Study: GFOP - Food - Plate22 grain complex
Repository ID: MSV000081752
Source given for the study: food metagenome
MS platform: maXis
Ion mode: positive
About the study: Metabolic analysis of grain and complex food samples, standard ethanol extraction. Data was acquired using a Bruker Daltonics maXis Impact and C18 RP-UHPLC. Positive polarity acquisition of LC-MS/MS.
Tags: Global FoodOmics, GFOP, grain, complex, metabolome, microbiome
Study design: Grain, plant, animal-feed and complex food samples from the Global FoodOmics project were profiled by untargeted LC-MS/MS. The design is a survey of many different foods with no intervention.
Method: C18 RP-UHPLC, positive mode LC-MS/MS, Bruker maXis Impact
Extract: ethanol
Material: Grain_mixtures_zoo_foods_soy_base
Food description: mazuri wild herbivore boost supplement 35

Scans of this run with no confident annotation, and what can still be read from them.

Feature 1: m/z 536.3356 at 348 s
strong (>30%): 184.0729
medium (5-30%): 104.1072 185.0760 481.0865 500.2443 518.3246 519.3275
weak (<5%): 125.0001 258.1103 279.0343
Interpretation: C26H51NO8P+; most likely C26H50NO8P as [M+H]+. No structure assigned. Estimated probability 0.79.
Fragment ions: 104.1072 C5H14NO+ | 125.0001 C2H6O4P+ | 184.0729 C5H15NO4P+ | 518.3246 C26H49NO7P+

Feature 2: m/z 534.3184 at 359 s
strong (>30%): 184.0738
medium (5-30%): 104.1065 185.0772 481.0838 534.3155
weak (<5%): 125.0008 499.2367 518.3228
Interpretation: A weak lead: PC 18:2, C26H48NO8P, [M+H]+. Estimated probability 0.62.
Fragment ions: 104.1065 C5H14NO+ | 184.0738 C5H15NO4P+ | 534.3155 precursor

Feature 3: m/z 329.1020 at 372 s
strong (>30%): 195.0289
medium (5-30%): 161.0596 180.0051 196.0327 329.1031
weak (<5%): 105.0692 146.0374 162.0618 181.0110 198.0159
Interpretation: Likely Betagarin, COc1ccccc1C1CC(=O)c2c(cc3c(c2OC)OCO3)O1 (C18H16O6, [M+H]+). Class: Flavonoids. Estimated probability 0.74.
Candidates for C18H16O6 [M+H]+, with the chance of each: Betagarin, COc1ccccc1C1CC(=O)c2c(cc3c(c2OC)OCO3)O1, p=0.74 | other, p=0.26
Fragment ions: 161.0596 C10H9O2+ | 195.0289 C9H7O5+ | 329.1031 precursor

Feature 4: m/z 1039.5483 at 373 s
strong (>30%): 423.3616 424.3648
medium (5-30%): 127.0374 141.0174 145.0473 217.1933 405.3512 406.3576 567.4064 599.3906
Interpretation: Likely 3-Rha(1-2)Ara(1-2)GluA-22-DDMP Soyasaponenol B (NMR), CC1=C(O)C(=O)CC(OC2CC(C)(C)CC3C4=CCC5C6(C)CCC(OC7OC(C(=O)O)C(O)C(O)C7OC7OCC(O)C(O)C7OC7OC(C)C(O)C(O)C7O)C(C)(CO)C6CCC5(C)C4(C)CCC23C)O1 or a close isomer (C53H82O20, [M+H]+). Class: Organooxygen compounds. Estimated probability 0.80.
Candidates for C53H82O20 [M+H]+, with the chance of each: 3-Rha(1-2)Ara(1-2)GluA-22-DDMP Soyasaponenol B (NMR), CC1=C(O)C(=O)CC(OC2CC(C)(C)CC3C4=CCC5C6(C)CCC(OC7OC(C(=O)O)C(O)C(O)C7OC7OCC(O)C(O)C7OC7OC(C)C(O)C(O)C7O)C(C)(CO)C6CCC5(C)C4(C)CCC23C)O1, p=0.80 | other, p=0.20
Fragment ions: 141.0174 C6H5O4+ | 405.3512 C30H45+ | 423.3616 C30H47O+ | 599.3906 C36H55O7+

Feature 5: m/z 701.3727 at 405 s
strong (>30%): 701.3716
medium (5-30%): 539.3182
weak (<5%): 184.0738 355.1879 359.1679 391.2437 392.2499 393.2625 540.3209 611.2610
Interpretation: Mass differences fit C6H10O5 to 539.3182.

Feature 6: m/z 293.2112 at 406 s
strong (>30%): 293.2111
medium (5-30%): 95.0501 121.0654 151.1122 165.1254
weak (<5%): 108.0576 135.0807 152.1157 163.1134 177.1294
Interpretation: Best ion formula, uncertain: C18H29O3+. This scan alone may not settle the call.

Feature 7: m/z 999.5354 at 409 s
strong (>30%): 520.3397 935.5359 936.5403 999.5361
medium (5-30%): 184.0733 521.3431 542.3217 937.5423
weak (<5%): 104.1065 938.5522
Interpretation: Best ion formula, uncertain: C51H76N8NaO9S+.

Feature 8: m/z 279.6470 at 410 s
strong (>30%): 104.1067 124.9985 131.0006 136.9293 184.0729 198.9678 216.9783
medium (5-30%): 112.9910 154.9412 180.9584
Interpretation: Unknown.

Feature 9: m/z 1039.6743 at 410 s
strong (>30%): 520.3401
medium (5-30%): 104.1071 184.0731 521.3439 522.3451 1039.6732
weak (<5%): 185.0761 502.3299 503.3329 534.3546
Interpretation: Best ion formula, uncertain: C52H101N2O14P2+. Some main peaks are unassigned, so the spectrum may be mixed.

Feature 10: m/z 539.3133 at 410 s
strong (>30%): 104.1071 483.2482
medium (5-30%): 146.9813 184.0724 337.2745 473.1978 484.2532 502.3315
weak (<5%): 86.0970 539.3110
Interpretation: Mass differences fit C4H8 to 483.2482. By mass alone: 104.1071 C5H14NO+. Commonly read as 104.1071 (choline), though other structures fit.

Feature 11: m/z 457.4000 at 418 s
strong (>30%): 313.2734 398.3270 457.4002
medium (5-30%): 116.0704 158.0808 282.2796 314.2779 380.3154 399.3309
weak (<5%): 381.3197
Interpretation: Ranked ion formulas (unconfirmed): C26H53N2O4+ (64% of fragment height). Top candidate: [M+H]+ of C26H52N2O4. Under C26H53N2O4+: fragment formulas: 398.3270 C23H44NO4+, 380.3154 C23H42NO3+, 313.2734 C19H37O3+, 282.2796 C18H36NO+, 158.0808 C7H12NO3+, 116.0704 C5H10NO2+. Mass differences fit C3H9N to 398.3270.

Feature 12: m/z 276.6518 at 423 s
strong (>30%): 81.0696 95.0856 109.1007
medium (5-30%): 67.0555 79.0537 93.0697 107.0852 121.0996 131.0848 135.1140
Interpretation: No annotation.

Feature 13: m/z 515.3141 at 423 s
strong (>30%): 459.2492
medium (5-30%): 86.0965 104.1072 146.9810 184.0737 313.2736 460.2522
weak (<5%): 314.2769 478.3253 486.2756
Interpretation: Mass differences fit C4H8 to 459.2492. By mass alone: 104.1072 C5H14NO+, 86.0965 C5H12N+. Commonly read as 104.1072 (choline), though other structures fit.

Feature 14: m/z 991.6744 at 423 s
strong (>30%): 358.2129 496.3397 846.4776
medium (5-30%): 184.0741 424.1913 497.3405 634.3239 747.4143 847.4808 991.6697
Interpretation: Ion formula C48H101N2O14P2+; adduct and structure open. This scan alone may not settle the call.

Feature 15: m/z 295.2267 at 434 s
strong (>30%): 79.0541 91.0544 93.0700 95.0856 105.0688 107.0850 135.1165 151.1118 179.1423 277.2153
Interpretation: C18H31O3+; most likely C18H30O3 as [M+H]+. No structure assigned. Estimated probability 0.82.
Fragment ions: 79.0541 C6H7+ | 91.0544 C7H7+ | 93.0700 C7H9+ | 95.0856 C7H11+ | 105.0688 C8H9+ | 107.0850 C8H11+ | 135.1165 C10H15+ | 151.1118 C10H15O+ | 179.1423 C12H19O+ | 277.2153 C18H29O2+
